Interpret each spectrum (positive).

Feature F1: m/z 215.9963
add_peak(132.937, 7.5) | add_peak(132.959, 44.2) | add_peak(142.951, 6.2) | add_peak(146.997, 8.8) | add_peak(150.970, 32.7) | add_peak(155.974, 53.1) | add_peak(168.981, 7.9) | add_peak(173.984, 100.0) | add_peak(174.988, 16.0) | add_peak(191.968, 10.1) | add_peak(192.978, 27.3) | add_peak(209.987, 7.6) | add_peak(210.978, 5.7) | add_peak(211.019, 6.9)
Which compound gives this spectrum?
Reads as inorganic or metal-containing ion. Estimated probability 0.80. tR 0.9 min.

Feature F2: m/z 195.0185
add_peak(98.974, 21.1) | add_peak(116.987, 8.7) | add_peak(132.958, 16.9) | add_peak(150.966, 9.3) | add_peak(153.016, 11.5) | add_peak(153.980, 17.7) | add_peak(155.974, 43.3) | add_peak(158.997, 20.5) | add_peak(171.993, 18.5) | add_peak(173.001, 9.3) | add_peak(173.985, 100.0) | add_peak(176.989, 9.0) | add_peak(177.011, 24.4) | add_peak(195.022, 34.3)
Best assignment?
Reads as inorganic or metal-containing ion. Estimated probability 0.80. tR 1.9 min.

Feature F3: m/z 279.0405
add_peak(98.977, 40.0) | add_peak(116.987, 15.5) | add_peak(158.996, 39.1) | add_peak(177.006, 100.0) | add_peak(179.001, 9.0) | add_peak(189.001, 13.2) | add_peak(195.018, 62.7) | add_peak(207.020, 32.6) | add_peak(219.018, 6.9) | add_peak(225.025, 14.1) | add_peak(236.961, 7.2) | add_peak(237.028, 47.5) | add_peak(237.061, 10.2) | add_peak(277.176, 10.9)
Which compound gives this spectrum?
Precursor loses C6H10O5 to 116.987, C6H12O6 to 98.977. No confident formula. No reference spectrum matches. tR 2.2 min.

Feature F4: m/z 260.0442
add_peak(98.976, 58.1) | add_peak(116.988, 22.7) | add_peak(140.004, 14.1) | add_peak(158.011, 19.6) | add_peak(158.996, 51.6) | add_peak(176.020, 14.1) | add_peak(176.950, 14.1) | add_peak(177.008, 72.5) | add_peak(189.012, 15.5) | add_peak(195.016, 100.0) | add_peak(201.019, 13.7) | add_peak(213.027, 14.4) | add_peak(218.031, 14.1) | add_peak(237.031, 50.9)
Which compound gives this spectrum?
Reads as calcium adduct ion (CaC8H14NO6+). Estimated probability 0.95. tR 2.4 min.

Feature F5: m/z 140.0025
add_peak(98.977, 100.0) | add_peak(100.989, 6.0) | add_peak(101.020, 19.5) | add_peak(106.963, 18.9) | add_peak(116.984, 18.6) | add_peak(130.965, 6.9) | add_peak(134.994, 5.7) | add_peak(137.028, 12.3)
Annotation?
Reads as inorganic or metal-containing ion. Estimated probability 0.80. tR 1.0 min.

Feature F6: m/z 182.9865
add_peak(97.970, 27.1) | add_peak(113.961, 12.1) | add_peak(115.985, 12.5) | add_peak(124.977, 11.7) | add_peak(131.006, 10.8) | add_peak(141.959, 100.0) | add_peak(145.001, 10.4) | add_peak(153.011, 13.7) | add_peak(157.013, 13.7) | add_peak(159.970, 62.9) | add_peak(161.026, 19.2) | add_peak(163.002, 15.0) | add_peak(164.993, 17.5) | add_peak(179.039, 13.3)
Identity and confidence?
Reads as inorganic or metal-containing ion. A better scan would help confirm this. Estimated probability 0.73. tR 1.7 min.

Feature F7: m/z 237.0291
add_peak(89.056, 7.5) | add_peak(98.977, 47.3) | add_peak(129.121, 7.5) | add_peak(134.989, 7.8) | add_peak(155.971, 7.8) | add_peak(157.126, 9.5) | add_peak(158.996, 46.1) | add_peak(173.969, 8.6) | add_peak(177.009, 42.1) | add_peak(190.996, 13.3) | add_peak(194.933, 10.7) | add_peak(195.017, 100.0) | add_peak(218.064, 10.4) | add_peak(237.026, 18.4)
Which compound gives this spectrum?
Reads as metal adduct ion. A better scan would help confirm this. Estimated probability 0.79. tR 1.0 min.

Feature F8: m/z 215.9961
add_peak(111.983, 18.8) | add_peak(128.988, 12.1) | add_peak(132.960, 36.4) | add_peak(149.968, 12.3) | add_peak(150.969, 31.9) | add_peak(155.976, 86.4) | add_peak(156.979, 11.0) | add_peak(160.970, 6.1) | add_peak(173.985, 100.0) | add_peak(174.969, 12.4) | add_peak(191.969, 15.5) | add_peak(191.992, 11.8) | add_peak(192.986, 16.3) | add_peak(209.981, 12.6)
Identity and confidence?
Reads as inorganic or metal-containing ion. Estimated probability 0.80. tR 2.0 min.

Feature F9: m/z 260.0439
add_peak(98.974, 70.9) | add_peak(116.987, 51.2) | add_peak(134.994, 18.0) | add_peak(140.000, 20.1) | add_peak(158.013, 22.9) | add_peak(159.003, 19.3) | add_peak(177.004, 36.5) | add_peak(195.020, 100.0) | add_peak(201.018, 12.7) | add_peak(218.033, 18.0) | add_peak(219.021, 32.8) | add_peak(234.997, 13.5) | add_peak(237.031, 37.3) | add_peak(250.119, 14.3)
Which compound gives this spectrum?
Reads as calcium adduct ion (CaC8H14NO6+). A better scan would help confirm this. Estimated probability 0.81. tR 1.8 min.

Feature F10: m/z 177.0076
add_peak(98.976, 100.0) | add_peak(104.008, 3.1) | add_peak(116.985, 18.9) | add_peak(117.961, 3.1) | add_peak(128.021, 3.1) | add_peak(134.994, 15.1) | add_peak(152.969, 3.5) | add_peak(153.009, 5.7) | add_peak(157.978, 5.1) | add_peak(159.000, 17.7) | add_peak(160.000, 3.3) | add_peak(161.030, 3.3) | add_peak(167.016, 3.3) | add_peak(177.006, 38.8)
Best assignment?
Reads as inorganic or metal-containing ion. Estimated probability 0.80. tR 1.8 min.

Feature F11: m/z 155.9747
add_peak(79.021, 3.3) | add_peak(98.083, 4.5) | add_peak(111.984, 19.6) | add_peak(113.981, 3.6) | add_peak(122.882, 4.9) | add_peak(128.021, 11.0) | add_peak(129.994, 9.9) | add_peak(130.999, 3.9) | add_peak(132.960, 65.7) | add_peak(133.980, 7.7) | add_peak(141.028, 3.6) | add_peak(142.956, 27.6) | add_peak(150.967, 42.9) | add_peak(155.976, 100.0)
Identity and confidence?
Reads as inorganic or metal-containing ion. Estimated probability 0.80. tR 1.4 min.

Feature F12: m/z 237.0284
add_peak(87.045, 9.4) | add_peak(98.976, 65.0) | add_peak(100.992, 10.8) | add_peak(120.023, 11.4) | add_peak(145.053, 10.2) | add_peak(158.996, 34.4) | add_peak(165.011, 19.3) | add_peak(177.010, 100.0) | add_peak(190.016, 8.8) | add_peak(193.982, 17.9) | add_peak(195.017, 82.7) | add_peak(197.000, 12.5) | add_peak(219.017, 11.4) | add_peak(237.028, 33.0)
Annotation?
Reads as metal adduct ion. A better scan would help confirm this. Estimated probability 0.80. tR 2.1 min.

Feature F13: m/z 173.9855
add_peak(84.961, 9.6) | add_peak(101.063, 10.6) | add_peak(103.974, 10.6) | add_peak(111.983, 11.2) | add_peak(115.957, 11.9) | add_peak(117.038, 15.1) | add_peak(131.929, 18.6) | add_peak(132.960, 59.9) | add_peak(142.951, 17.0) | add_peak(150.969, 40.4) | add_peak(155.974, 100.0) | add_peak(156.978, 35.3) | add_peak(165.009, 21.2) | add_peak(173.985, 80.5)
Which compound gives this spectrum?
Reads as inorganic or metal-containing ion. Estimated probability 0.80. tR 2.0 min.

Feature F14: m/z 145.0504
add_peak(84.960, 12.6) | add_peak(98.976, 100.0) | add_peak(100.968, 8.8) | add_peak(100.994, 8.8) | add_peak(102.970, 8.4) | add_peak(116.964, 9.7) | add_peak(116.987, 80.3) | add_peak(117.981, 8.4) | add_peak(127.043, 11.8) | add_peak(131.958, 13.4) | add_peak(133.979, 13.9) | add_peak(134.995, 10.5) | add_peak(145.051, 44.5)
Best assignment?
Reads as inorganic or metal-containing ion. Estimated probability 0.80. tR 1.2 min.

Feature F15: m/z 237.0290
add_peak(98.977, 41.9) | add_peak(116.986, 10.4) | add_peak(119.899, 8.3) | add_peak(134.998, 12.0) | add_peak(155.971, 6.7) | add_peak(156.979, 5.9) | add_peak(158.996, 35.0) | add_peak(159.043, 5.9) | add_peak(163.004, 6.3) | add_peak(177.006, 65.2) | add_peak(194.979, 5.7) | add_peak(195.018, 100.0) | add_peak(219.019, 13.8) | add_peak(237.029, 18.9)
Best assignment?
Reads as metal adduct ion. A better scan would help confirm this. Estimated probability 0.79. tR 1.5 min.

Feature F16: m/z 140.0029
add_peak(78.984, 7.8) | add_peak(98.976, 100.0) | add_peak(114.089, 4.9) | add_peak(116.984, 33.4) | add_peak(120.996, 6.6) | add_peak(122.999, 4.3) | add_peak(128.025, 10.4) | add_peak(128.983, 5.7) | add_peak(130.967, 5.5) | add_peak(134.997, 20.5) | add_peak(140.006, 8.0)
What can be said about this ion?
Reads as inorganic or metal-containing ion. Estimated probability 0.80. tR 2.1 min.

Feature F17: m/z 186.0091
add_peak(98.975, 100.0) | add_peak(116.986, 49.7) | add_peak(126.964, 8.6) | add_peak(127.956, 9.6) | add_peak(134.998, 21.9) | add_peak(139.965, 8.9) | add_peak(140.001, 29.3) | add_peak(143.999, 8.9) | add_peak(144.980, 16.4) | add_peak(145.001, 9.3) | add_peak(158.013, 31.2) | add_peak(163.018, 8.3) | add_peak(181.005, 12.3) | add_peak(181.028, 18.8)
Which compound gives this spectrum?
Reads as metal adduct ion. Estimated probability 0.67. tR 1.7 min.

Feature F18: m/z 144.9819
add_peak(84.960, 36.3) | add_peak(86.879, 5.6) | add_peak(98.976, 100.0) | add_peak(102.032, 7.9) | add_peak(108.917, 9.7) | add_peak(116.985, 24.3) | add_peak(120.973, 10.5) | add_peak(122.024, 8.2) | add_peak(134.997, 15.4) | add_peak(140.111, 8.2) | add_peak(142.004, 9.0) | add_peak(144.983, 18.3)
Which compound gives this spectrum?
Reads as inorganic or metal-containing ion. Estimated probability 0.80. tR 1.3 min.

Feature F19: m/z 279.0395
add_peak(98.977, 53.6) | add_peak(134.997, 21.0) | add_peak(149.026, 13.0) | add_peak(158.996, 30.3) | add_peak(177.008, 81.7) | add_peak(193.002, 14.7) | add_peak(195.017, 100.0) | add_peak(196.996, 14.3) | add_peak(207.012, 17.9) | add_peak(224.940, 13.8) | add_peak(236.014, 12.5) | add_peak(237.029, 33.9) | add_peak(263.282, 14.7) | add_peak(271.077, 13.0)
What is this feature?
Precursor loses C2H2O to 237.029, C6H12O6 to 98.977. No confident formula. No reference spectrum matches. tR 1.7 min.

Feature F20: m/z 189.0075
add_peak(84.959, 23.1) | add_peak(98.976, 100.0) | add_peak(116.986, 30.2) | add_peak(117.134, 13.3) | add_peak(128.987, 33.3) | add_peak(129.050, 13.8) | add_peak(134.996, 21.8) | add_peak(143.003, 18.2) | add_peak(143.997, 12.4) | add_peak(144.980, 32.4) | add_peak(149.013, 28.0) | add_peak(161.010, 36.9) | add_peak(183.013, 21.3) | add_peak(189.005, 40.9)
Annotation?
Tentative composition C6H6ClN2O3+. A better scan would help confirm this. tR 2.2 min.

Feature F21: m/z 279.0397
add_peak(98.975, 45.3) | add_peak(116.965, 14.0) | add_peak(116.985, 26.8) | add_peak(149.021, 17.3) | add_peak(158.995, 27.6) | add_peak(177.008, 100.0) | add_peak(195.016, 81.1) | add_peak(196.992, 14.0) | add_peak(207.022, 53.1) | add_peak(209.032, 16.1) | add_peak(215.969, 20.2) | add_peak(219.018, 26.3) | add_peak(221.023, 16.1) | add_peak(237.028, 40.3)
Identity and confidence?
Precursor loses C2H2O to 237.028, C2H4O2 to 219.018, C6H12O6 to 98.975. No confident formula. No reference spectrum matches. tR 1.1 min.

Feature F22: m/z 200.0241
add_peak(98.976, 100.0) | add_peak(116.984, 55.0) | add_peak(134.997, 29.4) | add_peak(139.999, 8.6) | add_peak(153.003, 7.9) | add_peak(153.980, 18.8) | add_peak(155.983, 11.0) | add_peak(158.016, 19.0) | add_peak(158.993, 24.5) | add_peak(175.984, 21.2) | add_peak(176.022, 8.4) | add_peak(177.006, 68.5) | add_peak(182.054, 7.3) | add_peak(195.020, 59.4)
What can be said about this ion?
Reads as calcium adduct ion (CaC6H10NO4+). Estimated probability 0.97. tR 1.3 min.

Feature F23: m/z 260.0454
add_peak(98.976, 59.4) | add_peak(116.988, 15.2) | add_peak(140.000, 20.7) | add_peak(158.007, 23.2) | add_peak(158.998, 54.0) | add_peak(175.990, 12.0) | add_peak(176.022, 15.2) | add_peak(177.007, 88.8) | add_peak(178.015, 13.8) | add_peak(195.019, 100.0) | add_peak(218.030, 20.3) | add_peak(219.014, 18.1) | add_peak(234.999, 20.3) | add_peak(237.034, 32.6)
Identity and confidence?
Reads as calcium adduct ion (CaC8H14NO6+). Estimated probability 0.95. tR 1.3 min.

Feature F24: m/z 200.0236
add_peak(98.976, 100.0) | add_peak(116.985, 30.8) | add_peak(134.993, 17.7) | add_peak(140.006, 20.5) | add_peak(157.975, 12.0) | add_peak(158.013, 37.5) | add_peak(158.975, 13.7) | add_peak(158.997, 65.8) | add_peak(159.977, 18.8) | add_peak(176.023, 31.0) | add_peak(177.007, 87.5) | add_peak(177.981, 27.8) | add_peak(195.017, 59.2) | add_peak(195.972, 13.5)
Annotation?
Reads as calcium adduct ion (CaC6H10NO4+). Estimated probability 0.97. tR 1.8 min.

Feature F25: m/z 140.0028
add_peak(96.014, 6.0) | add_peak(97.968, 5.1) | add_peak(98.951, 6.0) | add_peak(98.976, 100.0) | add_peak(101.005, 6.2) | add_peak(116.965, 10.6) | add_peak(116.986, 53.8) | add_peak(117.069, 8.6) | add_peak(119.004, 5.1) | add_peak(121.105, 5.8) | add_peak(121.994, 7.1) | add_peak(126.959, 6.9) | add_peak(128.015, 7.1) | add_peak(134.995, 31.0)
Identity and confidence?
Reads as inorganic or metal-containing ion. Estimated probability 0.80. tR 1.6 min.

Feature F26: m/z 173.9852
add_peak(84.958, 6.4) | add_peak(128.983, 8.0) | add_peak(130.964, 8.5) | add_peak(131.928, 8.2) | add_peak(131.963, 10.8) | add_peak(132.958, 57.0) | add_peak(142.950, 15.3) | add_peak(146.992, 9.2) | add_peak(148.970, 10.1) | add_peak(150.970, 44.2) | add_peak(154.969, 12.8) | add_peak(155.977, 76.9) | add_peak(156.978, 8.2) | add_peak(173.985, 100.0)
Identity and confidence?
Reads as inorganic or metal-containing ion. Estimated probability 0.80. tR 1.4 min.

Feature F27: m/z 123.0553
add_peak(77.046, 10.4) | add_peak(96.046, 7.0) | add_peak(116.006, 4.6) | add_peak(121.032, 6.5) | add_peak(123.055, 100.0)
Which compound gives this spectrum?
Likely formula C6H6N2O ([M+H]+, ion C6H7N2O+). tR 1.5 min.

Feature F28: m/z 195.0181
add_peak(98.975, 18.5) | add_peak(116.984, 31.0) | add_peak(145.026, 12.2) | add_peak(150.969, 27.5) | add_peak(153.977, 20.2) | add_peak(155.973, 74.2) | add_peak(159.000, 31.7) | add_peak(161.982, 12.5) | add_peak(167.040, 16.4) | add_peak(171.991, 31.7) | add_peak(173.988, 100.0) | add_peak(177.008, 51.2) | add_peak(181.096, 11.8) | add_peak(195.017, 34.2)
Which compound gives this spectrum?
Reads as inorganic or metal-containing ion. Estimated probability 0.80. tR 1.3 min.

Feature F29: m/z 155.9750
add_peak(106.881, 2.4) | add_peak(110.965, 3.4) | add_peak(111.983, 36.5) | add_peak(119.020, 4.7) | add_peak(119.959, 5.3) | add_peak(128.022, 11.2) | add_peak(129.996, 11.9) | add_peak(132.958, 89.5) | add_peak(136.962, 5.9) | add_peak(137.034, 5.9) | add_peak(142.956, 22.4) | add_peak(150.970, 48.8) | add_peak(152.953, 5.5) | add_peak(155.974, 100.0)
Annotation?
Reads as inorganic or metal-containing ion. Estimated probability 0.80. tR 2.0 min.

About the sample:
Instrument: maXis
Run type: pooled QC
Data set: CalTech murine model autism study
